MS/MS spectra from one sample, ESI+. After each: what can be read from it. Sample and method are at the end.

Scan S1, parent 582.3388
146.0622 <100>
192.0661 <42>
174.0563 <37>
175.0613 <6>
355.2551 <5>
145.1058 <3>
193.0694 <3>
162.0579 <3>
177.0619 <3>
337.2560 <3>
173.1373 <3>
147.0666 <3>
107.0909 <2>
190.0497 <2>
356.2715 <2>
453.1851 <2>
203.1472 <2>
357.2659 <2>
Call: Composition C34H48NO7+; not identified further. This scan alone may not settle the call. Much of the strong signal is not assigned to this ion. RT = 5.9 min

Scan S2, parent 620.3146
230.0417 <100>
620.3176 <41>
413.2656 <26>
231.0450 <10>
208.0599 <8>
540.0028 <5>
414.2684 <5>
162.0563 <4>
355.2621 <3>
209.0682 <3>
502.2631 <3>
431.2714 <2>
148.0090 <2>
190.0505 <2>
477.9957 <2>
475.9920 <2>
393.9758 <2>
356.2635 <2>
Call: Ranked ion formulas (unconfirmed): C29H51NO11P+ (78% of fragment height). RT = 6.0 min

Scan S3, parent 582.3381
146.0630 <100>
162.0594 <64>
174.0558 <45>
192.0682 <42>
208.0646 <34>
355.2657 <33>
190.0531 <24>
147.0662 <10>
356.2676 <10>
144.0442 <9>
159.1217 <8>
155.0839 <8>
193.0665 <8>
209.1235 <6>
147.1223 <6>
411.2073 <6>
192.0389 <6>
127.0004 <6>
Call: Composition C34H48NO7+; not identified further. This scan alone may not settle the call. Much of the strong signal is not assigned to this ion. RT = 6.0 min

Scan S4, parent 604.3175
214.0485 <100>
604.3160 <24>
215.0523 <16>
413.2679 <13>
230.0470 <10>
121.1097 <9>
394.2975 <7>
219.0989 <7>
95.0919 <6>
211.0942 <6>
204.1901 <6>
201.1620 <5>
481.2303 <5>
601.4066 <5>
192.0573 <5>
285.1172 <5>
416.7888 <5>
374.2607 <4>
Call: Tentative composition C34H47NNaO7+. Another ion of the same compound would help confirm this. RT = 6.1 min.
Assigned peaks: 394.2975 C23H40NO4+; 219.0989 C11H16NaO3+; 211.0942 C9H16NaO4+

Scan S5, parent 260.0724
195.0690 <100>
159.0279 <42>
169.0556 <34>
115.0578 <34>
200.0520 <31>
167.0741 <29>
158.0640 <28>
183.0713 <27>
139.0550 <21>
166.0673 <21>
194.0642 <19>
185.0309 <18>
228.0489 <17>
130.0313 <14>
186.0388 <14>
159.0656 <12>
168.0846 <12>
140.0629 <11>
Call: Tentative composition C14H14NO2S+. RT = 6.1 min.
Assigned peaks: 228.0489 C13H10NOS+ loss of CH4O; 200.0520 C12H10NS+ loss of C2H4O2; 195.0690 C13H9NO+•; 194.0642 C10H12NOS+ loss of C4H2O; 186.0388 C11H8NS+ loss of C3H6O2; 185.0309 C11H7NS+•; 169.0556 C8H11NOS+•; 167.0741 C12H9N+•; 140.0629 C11H8+•; 139.0550 C11H7+ loss of C3H7NO2S; 130.0313 C5H8NOS+ loss of C9H6O
Possible structures for C14H13NO2S [M+H]+ (probability): methyl 2-benzyl-4-sulfanylidene-1H-pyridine-3-carboxylate, COC(=O)c1c(Cc2ccccc2)[nH]ccc1=S 0.08; 3,7-dimethoxy-10H-phenothiazine, COc1ccc2c(c1)Sc1cc(OC)ccc1N2 0.07; COC(=O)c1c(N)sc2c1CCc1ccccc1-2 0.04; COC(=O)c1sc2c(c1N)CCc1ccccc1-2 0.04; methyl 3-[2-(3-aminophenyl)ethenyl]thiophene-2-carboxylate, COC(=O)c1sccc1C=Cc1cccc(N)c1 0.03; something else 0.74

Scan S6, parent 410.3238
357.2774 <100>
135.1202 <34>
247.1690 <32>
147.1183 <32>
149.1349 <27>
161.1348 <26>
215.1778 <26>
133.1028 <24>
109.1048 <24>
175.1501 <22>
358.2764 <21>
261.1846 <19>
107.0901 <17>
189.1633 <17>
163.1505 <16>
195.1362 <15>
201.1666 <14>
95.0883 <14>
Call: Composition C24H44NO4+; not identified further. This scan alone may not settle the call. Much of the strong signal is not assigned to this ion. RT = 6.2 min

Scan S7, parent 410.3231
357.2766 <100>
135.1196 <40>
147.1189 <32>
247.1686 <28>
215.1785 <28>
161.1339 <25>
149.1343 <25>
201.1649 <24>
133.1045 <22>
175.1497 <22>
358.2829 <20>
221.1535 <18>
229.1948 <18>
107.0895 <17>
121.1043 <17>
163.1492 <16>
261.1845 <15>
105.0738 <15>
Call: Composition C24H44NO4+; not identified further. This scan alone may not settle the call. Much of the strong signal is not assigned to this ion. RT = 6.2 min

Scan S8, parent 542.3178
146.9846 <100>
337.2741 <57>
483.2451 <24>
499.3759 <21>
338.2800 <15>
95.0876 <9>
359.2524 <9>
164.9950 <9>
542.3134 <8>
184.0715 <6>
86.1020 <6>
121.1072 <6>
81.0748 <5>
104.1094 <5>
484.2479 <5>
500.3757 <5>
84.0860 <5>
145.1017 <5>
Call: Ion C26H50NNaO7P+, likely [M+Na]+ of C26H50NO7P; structure open. RT = 6.3 min.
Assigned peaks: 146.9846 C4H4O4P+; 145.1017 C11H13+

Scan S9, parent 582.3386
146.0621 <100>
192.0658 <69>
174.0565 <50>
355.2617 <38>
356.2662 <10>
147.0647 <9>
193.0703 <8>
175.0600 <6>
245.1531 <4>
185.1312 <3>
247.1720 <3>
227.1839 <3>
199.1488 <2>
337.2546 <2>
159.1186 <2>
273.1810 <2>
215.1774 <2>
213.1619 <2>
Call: Ion C34H48NO7+, likely [M+H]+ of C34H47NO7; structure open. This scan alone may not settle the call. RT = 6.3 min.
Assigned peaks: 355.2617 C24H35O2+; 192.0658 C10H10NO3+; 174.0565 C10H8NO2+
Possible structures for C34H47NO7 [M+H]+ (probability): CC(CCC(=O)O)C1CCC2C3C(O)CC4CC(OC(=O)CC5C(=O)Nc6ccccc65)CCC4(C)C3CC(O)C12C (in silico) 0.15; something else 0.85

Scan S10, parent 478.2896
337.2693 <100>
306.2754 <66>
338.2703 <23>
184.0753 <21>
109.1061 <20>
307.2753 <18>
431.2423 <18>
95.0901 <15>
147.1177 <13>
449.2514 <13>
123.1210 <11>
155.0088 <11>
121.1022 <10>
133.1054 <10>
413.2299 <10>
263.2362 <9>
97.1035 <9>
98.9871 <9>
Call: Composition C23H45NO7P+; not identified further. RT = 6.3 min

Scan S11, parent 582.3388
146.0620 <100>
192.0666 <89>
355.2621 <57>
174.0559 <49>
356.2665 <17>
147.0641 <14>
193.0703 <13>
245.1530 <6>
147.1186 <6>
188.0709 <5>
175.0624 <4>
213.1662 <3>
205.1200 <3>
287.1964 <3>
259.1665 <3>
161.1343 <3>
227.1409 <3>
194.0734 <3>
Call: Ion C34H48NO7+, likely [M+H]+ of C34H47NO7; structure open. This scan alone may not settle the call. RT = 6.3 min.
Assigned peaks: 355.2621 C24H35O2+; 245.1530 C16H21O2+; 192.0666 C10H10NO3+; 188.0709 C11H10NO2+; 174.0559 C10H8NO2+
Possible structures for C34H47NO7 [M+H]+ (probability): CC(CCC(=O)O)C1CCC2C3C(O)CC4CC(OC(=O)CC5C(=O)Nc6ccccc65)CCC4(C)C3CC(O)C12C (in silico) 0.15; something else 0.85

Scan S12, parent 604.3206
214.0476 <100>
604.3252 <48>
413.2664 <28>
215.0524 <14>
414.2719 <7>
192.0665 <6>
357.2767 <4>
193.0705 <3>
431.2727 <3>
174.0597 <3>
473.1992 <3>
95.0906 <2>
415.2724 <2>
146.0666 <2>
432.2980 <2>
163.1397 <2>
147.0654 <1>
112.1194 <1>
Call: Tentative composition C34H47NNaO7+. RT = 6.3 min.
Assigned peaks: 604.3252 C34H47NNaO7+ (precursor); 214.0476 C10H9NNaO3+; 192.0665 C10H10NO3+
Possible structures for C34H47NO7 [M+Na]+ (probability): CC(CCC(=O)O)C1CCC2C3C(O)CC4CC(OC(=O)CC5C(=O)Nc6ccccc65)CCC4(C)C3CC(O)C12C (in silico) 0.23; something else 0.77

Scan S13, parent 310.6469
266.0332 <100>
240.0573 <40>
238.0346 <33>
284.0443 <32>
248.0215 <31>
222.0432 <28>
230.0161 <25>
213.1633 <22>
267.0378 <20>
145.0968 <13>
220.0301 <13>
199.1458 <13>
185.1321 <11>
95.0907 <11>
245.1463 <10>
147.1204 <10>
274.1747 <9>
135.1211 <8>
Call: No confident match or formula. RT = 6.3 min

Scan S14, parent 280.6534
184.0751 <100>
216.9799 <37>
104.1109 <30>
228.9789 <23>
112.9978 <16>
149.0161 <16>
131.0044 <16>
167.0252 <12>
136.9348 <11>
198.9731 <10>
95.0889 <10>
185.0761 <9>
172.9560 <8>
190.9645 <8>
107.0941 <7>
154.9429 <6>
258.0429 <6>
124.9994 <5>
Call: Likely inorganic or metal-containing ion. This scan alone may not settle the call. RT = 6.7 min

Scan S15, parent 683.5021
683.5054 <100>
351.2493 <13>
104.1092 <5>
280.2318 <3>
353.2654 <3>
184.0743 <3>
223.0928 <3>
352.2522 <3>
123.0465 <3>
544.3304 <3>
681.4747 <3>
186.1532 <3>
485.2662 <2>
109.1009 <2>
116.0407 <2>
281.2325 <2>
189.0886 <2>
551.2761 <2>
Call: By mass alone: 109.1009 C8H13+. RT = 6.8 min

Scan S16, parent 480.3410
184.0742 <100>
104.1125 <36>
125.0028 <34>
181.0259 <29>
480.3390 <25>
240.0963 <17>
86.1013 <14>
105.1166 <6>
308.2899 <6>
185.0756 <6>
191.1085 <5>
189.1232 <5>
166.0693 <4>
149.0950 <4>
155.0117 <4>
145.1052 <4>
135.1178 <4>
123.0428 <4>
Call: Ion C24H51NO6P+, likely [M+H]+ of C24H50NO6P; structure open. Class: Glycerophospholipids. RT = 6.8 min.
Assigned peaks: 191.1085 C12H15O2+; 184.0742 C5H15NO4P+; 181.0259 C5H10O5P+; 155.0117 C3H8O5P+

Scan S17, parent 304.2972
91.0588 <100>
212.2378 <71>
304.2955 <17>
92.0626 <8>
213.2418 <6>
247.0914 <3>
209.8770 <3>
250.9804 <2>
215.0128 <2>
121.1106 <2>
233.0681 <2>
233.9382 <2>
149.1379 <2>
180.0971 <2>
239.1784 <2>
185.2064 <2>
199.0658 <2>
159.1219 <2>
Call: Composition C21H38N+; not identified further. This scan alone may not settle the call. Much of the strong signal is not assigned to this ion. RT = 6.9 min

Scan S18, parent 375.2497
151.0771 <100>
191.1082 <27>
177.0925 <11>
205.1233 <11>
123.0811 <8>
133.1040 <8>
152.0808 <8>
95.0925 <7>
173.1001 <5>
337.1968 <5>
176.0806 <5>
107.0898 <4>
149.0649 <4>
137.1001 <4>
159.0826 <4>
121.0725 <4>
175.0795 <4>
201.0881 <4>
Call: Tentative composition C23H35O4+. This scan alone may not settle the call. Much of the strong signal is not assigned to this ion. RT = 7.0 min

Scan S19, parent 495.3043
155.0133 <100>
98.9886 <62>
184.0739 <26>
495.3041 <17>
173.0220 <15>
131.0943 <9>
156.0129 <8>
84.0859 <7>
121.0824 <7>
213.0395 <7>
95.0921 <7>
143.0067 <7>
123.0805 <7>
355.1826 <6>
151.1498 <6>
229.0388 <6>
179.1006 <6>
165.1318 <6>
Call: Ion C24H48O8P+, likely [M+H]+ of C24H47O8P; structure open. This scan alone may not settle the call. RT = 7.2 min.
Assigned peaks: 495.3041 C24H48O8P+ (precursor); 184.0739 C9H12O4+•; 173.0220 C3H10O6P+; 123.0805 C8H11O+

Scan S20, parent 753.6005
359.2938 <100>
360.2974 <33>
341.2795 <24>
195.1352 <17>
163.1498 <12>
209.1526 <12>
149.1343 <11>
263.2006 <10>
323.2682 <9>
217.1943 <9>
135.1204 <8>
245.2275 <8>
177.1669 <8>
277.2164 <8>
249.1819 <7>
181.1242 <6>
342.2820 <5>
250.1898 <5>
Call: Composition C48H81O6+; not identified further. This scan alone may not settle the call. RT = 7.2 min.
Assigned peaks: 359.2938 C24H39O2+; 277.2164 C18H29O2+; 263.2006 C17H27O2+; 245.2275 C18H29+; 217.1943 C16H25+; 209.1526 C13H21O2+

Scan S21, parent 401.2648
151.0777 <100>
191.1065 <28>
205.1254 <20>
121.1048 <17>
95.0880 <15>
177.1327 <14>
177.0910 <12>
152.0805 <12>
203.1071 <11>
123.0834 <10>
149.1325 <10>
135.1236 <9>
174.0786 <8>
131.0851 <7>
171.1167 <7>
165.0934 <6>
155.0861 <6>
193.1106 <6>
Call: Ion C25H37O4+, likely [M+H]+ of C25H36O4; structure open. Much of the strong signal is not assigned to this ion. RT = 7.3 min

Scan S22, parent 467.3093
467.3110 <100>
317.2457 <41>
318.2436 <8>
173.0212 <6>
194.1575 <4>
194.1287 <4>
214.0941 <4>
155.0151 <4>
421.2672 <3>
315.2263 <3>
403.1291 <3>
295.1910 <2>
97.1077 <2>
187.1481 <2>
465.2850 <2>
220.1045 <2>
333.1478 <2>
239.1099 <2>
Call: Tentative composition C23H48O7P+. This scan alone may not settle the call. RT = 7.3 min.
Assigned peaks: 467.3110 C23H48O7P+ (precursor); 317.2457 C21H33O2+ loss of C2H15O5P; 187.1481 C14H19+; 173.0212 C3H10O6P+

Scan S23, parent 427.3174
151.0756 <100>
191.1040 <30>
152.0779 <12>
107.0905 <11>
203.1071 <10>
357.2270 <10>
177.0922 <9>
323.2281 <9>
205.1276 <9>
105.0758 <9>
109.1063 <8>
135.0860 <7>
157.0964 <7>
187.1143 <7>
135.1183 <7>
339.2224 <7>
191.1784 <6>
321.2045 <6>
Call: Tentative composition C28H43O3+. RT = 7.4 min.
Assigned peaks: 203.1071 C13H15O2+; 191.1784 C14H23+; 177.0922 C11H13O2+; 151.0756 C9H11O2+; 135.1183 C10H15+
Possible structures for C28H42O3 [M+H]+ (probability): 13'-Hydroxy-gamma-tocotrienol, CC(=CCCC(C)=CCCC(C)=CCCC1(C)CCc2cc(O)c(C)c(C)c2O1)CO 0.14; something else 0.86

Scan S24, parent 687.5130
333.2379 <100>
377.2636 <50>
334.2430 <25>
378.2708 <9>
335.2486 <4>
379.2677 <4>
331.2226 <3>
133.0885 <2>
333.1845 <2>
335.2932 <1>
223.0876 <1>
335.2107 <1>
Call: Tentative composition C38H75N2O4S2+. Another ion of the same compound would help confirm this. RT = 7.8 min.
Assigned peaks: 378.2708 C19H40NO4S+

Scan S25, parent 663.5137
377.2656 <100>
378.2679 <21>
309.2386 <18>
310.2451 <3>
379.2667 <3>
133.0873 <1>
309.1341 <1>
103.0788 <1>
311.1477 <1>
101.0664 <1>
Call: Tentative composition C38H72NaO7+. RT = 7.8 min.
Assigned peaks: 377.2656 C21H38NaO4+; 309.2386 C17H34NaO3+

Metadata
Sample origin: Mus musculus
MS platform: maXis 4G
Preparation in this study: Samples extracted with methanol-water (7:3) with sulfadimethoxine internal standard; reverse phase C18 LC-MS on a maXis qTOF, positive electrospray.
Sample metadata: material: feces; treatment: taurocholic acid gavage; time: time point 1; extract: methanol-water (7:3)
Study: Bile acids gavage experiment
Accession: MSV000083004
